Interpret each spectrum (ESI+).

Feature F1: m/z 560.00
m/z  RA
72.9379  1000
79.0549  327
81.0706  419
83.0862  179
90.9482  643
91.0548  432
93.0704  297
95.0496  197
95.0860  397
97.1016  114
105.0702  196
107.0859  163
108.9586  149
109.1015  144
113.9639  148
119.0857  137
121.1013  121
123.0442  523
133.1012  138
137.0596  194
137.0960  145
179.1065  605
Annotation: Reads as inorganic or metal-containing ion. A better scan would help confirm this. It comes off at 31.4 min.

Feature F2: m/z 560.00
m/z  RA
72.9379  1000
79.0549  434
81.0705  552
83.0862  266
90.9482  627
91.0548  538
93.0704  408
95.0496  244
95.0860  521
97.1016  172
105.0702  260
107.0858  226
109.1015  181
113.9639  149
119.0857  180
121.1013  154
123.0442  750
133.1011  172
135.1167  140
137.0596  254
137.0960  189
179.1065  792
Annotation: Reads as inorganic or metal-containing ion. A better scan would help confirm this. It comes off at 31.4 min.

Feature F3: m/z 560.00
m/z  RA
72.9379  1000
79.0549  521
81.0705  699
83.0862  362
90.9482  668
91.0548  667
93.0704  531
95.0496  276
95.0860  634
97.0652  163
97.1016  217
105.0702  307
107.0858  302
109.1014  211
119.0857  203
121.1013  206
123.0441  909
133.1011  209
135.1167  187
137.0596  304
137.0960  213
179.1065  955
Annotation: Reads as inorganic or metal-containing ion. A better scan would help confirm this. It comes off at 31.4 min.

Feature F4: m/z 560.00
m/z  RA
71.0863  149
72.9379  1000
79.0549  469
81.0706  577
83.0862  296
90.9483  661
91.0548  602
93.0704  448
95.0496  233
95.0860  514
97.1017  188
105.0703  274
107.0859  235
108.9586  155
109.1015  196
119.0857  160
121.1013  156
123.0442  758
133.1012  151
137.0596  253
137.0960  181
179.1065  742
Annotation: Reads as inorganic or metal-containing ion. A better scan would help confirm this. It comes off at 31.5 min.

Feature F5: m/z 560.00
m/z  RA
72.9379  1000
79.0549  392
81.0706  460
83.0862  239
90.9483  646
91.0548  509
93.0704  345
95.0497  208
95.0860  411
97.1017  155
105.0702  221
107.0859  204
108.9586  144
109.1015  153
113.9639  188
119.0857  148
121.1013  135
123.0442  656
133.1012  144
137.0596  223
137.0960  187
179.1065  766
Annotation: Reads as inorganic or metal-containing ion. A better scan would help confirm this. It comes off at 31.5 min.

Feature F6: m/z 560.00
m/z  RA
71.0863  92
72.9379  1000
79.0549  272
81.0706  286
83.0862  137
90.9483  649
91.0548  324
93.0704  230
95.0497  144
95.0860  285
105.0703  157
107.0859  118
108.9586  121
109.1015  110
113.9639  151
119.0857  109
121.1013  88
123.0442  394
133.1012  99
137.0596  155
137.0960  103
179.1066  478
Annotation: Reads as inorganic or metal-containing ion. A better scan would help confirm this. It comes off at 31.5 min.

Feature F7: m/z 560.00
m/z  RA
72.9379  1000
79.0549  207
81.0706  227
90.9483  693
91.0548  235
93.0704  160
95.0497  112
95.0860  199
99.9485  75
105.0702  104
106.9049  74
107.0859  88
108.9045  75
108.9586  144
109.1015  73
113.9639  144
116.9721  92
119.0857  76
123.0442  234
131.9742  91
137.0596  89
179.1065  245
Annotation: Reads as inorganic or metal-containing ion. A better scan would help confirm this. It comes off at 31.5 min.

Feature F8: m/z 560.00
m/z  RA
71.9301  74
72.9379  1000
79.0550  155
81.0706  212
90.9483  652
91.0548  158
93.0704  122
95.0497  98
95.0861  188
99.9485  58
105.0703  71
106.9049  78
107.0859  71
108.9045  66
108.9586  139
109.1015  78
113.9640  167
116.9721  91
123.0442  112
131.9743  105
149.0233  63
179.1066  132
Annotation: Reads as inorganic or metal-containing ion. A better scan would help confirm this. It comes off at 31.5 min.

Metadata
MS platform: Q Exactive
Material: sewage sludge
Dataset: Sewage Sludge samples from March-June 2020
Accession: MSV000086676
